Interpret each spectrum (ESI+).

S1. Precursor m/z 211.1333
77.040 [7.9] [C6H5+]
79.056 [3.3]
81.033 [3.2]
81.072 [3.7]
95.050 [10.3] [C6H7O+]
105.035 [100.0] [C7H5O+]
106.039 [4.6]
107.046 [3.1]
119.088 [3.1]
139.012 [3.2]
149.061 [63.4] [C9H9O2+ (C3H10O lost)]
150.064 [3.1]
-> Likely formula C12H18O3 ([M+H]+, ion C12H19O3+). Observed at 297 s.

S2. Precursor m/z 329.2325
81.071 [5.4] [C6H9+]
83.050 [3.4]
91.055 [4.7] [C7H7+]
93.071 [3.5]
95.050 [7.8] [C6H7O+]
95.087 [7.6] [C7H11+]
97.103 [3.5]
105.034 [26.9] [C7H5O+]
107.087 [3.7]
109.103 [6.4] [C8H13+]
119.087 [4.4] [C9H11+]
121.102 [6.9] [C9H13+]
123.081 [4.2] [C8H11O+]
125.096 [4.7] [C8H13O+]
131.086 [3.4]
133.103 [3.4]
139.112 [8.6] [C9H15O+]
147.118 [5.6] [C11H15+]
149.061 [100.0] [C9H9O2+]
149.097 [5.6] [C10H13O+]
151.112 [3.8]
155.108 [4.8] [C9H15O2+]
157.121 [5.5] [C9H17O2+]
163.112 [4.6] [C11H15O+]
167.107 [3.1]
175.109 [4.7]
177.127 [3.9]
193.123 [12.1]
197.016 [3.6]
211.134 [13.9] [C12H19O3+]
275.198 [3.6]
293.211 [7.5] [C18H29O3+ (2 H2O lost)]
-> Tentatively the lipid FA 18:2;O3 (C18H32O5, [M+H]+). Observed at 299 s.

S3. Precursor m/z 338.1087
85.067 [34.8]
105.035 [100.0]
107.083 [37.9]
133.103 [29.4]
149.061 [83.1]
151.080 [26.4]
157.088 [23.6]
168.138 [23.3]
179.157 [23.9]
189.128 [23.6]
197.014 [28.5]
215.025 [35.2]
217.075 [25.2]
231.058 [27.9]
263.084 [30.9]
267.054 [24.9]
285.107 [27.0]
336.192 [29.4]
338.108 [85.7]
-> Ion formula probably C18H18NaO5+. The selected precursor is its M+1 isotope peak. Observed at 300 s.

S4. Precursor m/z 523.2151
117.070 [15.5] [C9H9+]
118.077 [8.6]
139.077 [5.7] [C8H11O2+]
143.086 [10.6] [C11H11+]
149.061 [5.9] [C9H9O2+]
157.102 [5.0] [C12H13+]
159.119 [7.6] [C12H15+]
165.131 [5.2]
168.095 [6.2]
183.119 [6.5] [C14H15+]
201.127 [31.9]
202.132 [5.2]
215.024 [13.3]
219.140 [8.1] [C14H19O2+]
221.156 [5.6] [C14H21O2+]
223.110 [13.3]
245.066 [6.7]
261.110 [7.6]
263.078 [7.5] [C10H15O8+]
267.053 [5.7] [C12H11O7+]
281.139 [5.2]
283.130 [11.9]
287.167 [6.1] [C18H23O3+]
313.097 [13.6]
321.168 [5.2]
343.150 [11.6] [C18H24NaO5+]
403.172 [33.6]
404.176 [7.2]
463.194 [88.3] [C22H32NaO9+ (C2H4O2 lost)]
464.195 [27.8]
465.187 [5.0]
503.333 [5.3]
520.316 [12.0]
521.237 [7.5]
521.344 [56.4]
523.216 [100.0] [C24H36NaO11+ (precursor)]
-> Likely formula C24H36O11 ([M+Na]+, ion C24H36NaO11+). Observed at 302 s.

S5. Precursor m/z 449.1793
97.103 [2.3] [C7H13+]
105.034 [1.2] [C7H5O+]
121.102 [5.3] [C9H13+]
125.096 [2.1] [C8H13O+]
135.082 [2.1] [C9H11O+]
139.113 [6.8] [C9H15O+]
149.059 [5.4]
149.092 [1.5] [C8H14NaO+]
171.102 [1.8] [C9H15O3+]
177.092 [1.4] [C11H13O2+]
189.113 [1.9] [C9H17O4+]
197.011 [2.6]
203.130 [6.9] [C10H19O4+]
215.025 [2.8]
227.129 [3.4] [C12H19O4+]
228.131 [1.5]
233.079 [3.7]
235.129 [1.3] [C12H20NaO3+]
241.146 [4.7] [C13H21O4+]
242.151 [1.5]
245.140 [6.7] [C12H21O5+]
259.154 [6.0]
277.102 [1.4]
290.124 [1.4]
290.214 [1.3]
323.157 [1.4]
333.096 [29.2] [C15H18NaO7+]
334.097 [5.1]
351.217 [1.5]
387.204 [1.4]
411.240 [1.8]
429.248 [1.3]
446.284 [1.2]
447.236 [3.4]
447.278 [6.2]
449.178 [100.0] [C21H30NaO9+ (precursor)]
-> Ion formula probably C21H30NaO9+. A better scan would help confirm this. Observed at 303 s.

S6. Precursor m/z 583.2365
95.052 [2.6]
117.070 [3.9] [C9H9+]
129.073 [3.0]
131.086 [3.0]
137.097 [2.8]
143.085 [20.1]
144.085 [2.7]
147.084 [3.7]
159.117 [6.3] [C12H15+]
165.090 [2.5]
183.119 [2.9]
201.128 [38.9]
202.131 [4.1]
219.142 [3.5]
261.109 [2.8]
261.148 [5.8]
267.155 [7.1] [C13H24NaO4+]
283.132 [7.7]
337.105 [7.9]
338.110 [3.4]
343.151 [18.0] [C18H24NaO5+]
345.165 [2.8]
367.180 [2.4]
388.209 [3.2]
403.173 [22.4] [C20H28NaO7+]
404.176 [7.6]
463.195 [38.3]
464.199 [13.8]
523.214 [75.8] [C24H36NaO11+ (C2H4O2 lost)]
524.216 [17.0]
525.221 [10.9]
558.023 [5.2]
580.351 [5.7]
581.295 [3.4]
581.363 [10.2]
583.235 [100.0] [C26H40NaO13+ (precursor)]
-> Likely formula C26H40O13 ([M+Na]+, ion C26H40NaO13+). Observed at 305 s.

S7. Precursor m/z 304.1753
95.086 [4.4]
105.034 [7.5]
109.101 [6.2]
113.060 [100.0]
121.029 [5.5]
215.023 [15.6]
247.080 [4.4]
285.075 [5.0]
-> Formula candidates: C14H26NO6+ 0.64. Assuming C14H26NO6+: peaks explained: 121.029 C7H5O2+, 113.060 C6H9O2+, 109.101 C8H13+, 105.034 C7H5O+, 95.086 C7H11+. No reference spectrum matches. Observed at 311 s.

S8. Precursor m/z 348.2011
69.034 [3.4]
105.035 [8.7] [C7H5O+]
113.061 [100.0] [C6H9O2+]
114.062 [6.2]
121.028 [9.4] [C7H5O2+]
149.059 [7.3] [C9H9O2+]
165.055 [11.0] [C9H9O3+]
197.012 [3.0]
215.021 [4.6]
-> Likely Tetraethylene glycol dimethacrylate, C=C(C)C(=O)OCCOCCOCCOCCOC(=O)C(=C)C (C16H26O7, [M+NH4]+). Observed at 311 s.
Ranked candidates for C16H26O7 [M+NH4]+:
  Tetraethylene glycol dimethacrylate, C=C(C)C(=O)OCCOCCOCCOCCOC(=O)C(=C)C, p=75%
  other, p=25%

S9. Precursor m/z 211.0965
77.041 [8.0]
95.050 [8.9] [C6H7O+]
105.034 [100.0] [C7H5O+ benzoyl]
106.038 [10.5]
149.060 [49.7] [C9H9O2+ (C2H6O2 lost)]
150.063 [8.7]
153.070 [3.6]
-> Likely 2-(2-Hydroxyethoxy)ethyl benzoate, O=C(OCCOCCO)c1ccccc1 (C11H14O4, [M+H]+). Observed at 315 s.
Ranked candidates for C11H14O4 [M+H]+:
  2-(2-Hydroxyethoxy)ethyl benzoate, O=C(OCCOCCO)c1ccccc1, p=75%
  other, p=25%

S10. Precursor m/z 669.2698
102.093 [2.9]
143.084 [3.0]
169.102 [6.2] [C13H13+]
227.142 [17.9]
228.148 [3.3]
245.154 [2.9]
287.162 [4.2]
288.170 [2.9]
309.150 [3.0]
337.105 [85.6]
337.199 [7.9]
338.108 [22.1]
347.180 [3.9]
348.185 [2.9]
353.100 [72.0]
353.194 [11.6]
354.104 [10.4]
354.200 [3.6]
355.105 [2.8]
369.172 [4.6] [C20H26NaO5+]
371.171 [4.4]
371.206 [4.5]
387.173 [3.9]
429.150 [3.5] [C21H26NaO8+]
429.190 [7.2] [C22H30NaO7+]
489.209 [15.2] [C24H34NaO9+]
490.216 [5.5]
549.230 [25.6]
550.233 [8.5]
609.251 [66.4] [C28H42NaO13+ (C2H4O2 lost)]
610.253 [26.0]
611.254 [7.0]
622.028 [6.7]
623.037 [3.1]
667.379 [3.1]
669.272 [100.0] [C30H46NaO15+ (precursor)]
-> Ion formula probably C30H46NaO15+. Observed at 317 s.

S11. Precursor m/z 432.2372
69.036 [3.9]
91.056 [3.4]
93.073 [8.1]
105.070 [100.0] [C8H9+]
106.074 [12.7]
111.044 [4.5] [C6H7O2+]
119.051 [6.9] [C8H7O+]
121.066 [54.4] [C8H9O+]
122.069 [3.6]
123.118 [3.2]
125.097 [7.3] [C8H13O+]
129.055 [10.3] [C6H9O3+]
147.064 [7.6] [C6H11O4+]
149.060 [5.8] [C9H9O2+]
151.113 [4.1] [C10H15O+]
189.116 [3.7]
197.014 [3.0]
227.128 [14.6] [C12H19O4+]
243.061 [3.2]
243.160 [5.7] [C13H23O4+]
245.066 [4.1]
245.137 [7.4] [C12H21O5+]
267.122 [4.2] [C14H19O5+]
429.248 [3.4]
429.280 [7.1]
430.295 [4.3]
-> Likely formula C24H30O6 ([M+NH4]+, ion C24H34NO6+). A better scan would help confirm this. Observed at 320 s.

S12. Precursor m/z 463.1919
101.060 [1.3] [C5H9O2+]
105.036 [2.3]
105.069 [1.4]
107.086 [1.2] [C8H11+]
125.100 [2.1]
139.072 [1.0] [C6H12NaO2+]
149.060 [2.0] [C9H9O2+]
149.097 [1.4] [C10H13O+]
173.093 [1.3] [C10H14NaO+]
189.111 [1.5] [C9H17O4+]
227.127 [2.5]
233.077 [4.6] [C11H14NaO4+]
243.083 [2.8]
259.152 [1.6]
341.157 [1.1]
347.110 [21.6] [C16H20NaO7+]
348.110 [3.1]
389.220 [1.8]
443.263 [1.0]
460.284 [1.1]
460.330 [1.7]
461.245 [3.3]
463.192 [100.0] [C22H32NaO9+ (precursor)]
-> Ion formula probably C22H32NaO9+. A better scan would help confirm this. Observed at 323 s.

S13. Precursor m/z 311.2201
81.071 [4.8] [C6H9+]
91.056 [5.4] [C7H7+]
93.071 [5.0] [C7H9+]
95.051 [3.5]
105.035 [38.7] [C7H5O+]
105.070 [5.0] [C8H9+]
107.084 [5.1]
109.102 [4.8] [C8H13+]
119.050 [19.1] [C8H7O+]
119.085 [4.9] [C9H11+]
121.027 [3.6]
121.065 [4.1] [C8H9O+]
121.101 [5.6] [C9H13+]
123.080 [3.9]
123.116 [3.7]
127.110 [3.5]
131.085 [13.6] [C10H11+]
133.100 [3.8]
135.079 [3.4]
142.076 [6.9]
147.043 [6.7] [C9H7O2+]
147.117 [5.3] [C11H15+]
149.059 [100.0] [C9H9O2+]
149.099 [3.3]
151.109 [3.7]
157.101 [4.3] [C12H13+]
161.094 [3.1]
163.114 [4.4]
197.012 [3.8]
205.119 [3.1]
215.020 [8.6]
275.200 [3.5]
-> Composition C18H31O4+; not identified further. A better scan would help confirm this. Observed at 329 s.
Ranked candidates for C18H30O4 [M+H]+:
  Sterebin A, CC(=O)C=CC1C(C)(O)C(O)C(O)C2C(C)(C)CCCC21C, p=24%
  other, p=76%

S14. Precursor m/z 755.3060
95.051 [1.8]
169.098 [1.8]
195.117 [4.8]
196.119 [1.4]
211.144 [1.5]
235.145 [1.3]
253.158 [9.6]
254.161 [3.0]
271.168 [1.5]
313.179 [7.2]
314.179 [1.7]
335.161 [1.5]
337.106 [1.4]
371.206 [2.0]
373.209 [1.5]
385.189 [2.2]
389.214 [1.9]
395.180 [2.8]
409.161 [1.8]
455.205 [4.2] [C24H32NaO7+]
456.208 [1.5]
515.224 [6.2] [C26H36NaO9+]
516.231 [1.6]
575.242 [7.2] [C28H40NaO11+]
576.241 [2.5]
635.263 [18.0]
636.268 [8.3]
637.269 [1.8]
695.151 [1.3]
695.285 [41.2] [C32H48NaO15+ (C2H4O2 lost)]
696.292 [14.8]
697.294 [4.0]
753.349 [1.5]
753.447 [2.7]
755.308 [100.0] [C34H52NaO17+ (precursor)]
-> Ion formula probably C34H52NaO17+. Observed at 331 s.

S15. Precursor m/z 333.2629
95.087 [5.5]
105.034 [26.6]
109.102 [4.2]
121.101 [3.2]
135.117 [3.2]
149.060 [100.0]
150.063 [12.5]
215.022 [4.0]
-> Composition C18H37O5+; not identified further. A better scan would help confirm this. Observed at 331 s.

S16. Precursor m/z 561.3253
83.087 [22.7] [C6H11+]
97.102 [18.2] [C7H13+]
107.088 [9.8]
111.081 [20.5] [C7H11O+]
125.097 [62.0] [C8H13O+]
126.102 [8.7]
139.076 [17.3] [C8H11O2+]
143.107 [17.8] [C8H15O2+]
153.091 [16.9] [C9H13O2+]
157.086 [52.1] [C8H13O3+]
171.102 [48.8] [C9H15O3+]
175.096 [39.0] [C8H15O4+]
189.111 [83.2] [C9H17O4+]
190.113 [9.8]
213.112 [49.7] [C11H17O4+]
227.127 [100.0] [C12H19O4+]
228.131 [21.8]
231.123 [15.5] [C11H19O5+]
245.137 [42.0] [C12H21O5+]
335.188 [16.2]
353.196 [31.2] [C19H29O6+]
355.211 [49.9] [C19H31O6+]
369.224 [29.7] [C20H33O6+]
371.209 [44.1] [C19H31O7+]
373.220 [59.8] [C19H33O7+]
374.227 [14.4]
383.201 [9.0]
387.236 [29.8] [C20H35O7+]
388.237 [12.6]
397.222 [11.0] [C21H33O7+]
401.216 [20.9] [C20H33O8+]
415.231 [16.7] [C21H35O8+]
525.301 [25.9] [C28H45O9+ (2 H2O lost)]
543.318 [33.1] [C28H47O10+ (H2O lost)]
544.327 [13.3]
559.327 [31.9]
-> Ion formula probably C28H49O11+. Observed at 332 s.

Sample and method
Organism: Homo sapiens
Instrument: maXis
Preparation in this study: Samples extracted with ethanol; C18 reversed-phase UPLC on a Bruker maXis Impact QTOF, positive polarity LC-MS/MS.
Clinical group: healthy late preterm infant
Method: C18 RP-UPLC maXis Impact positive mode
Material: oral cavity swab
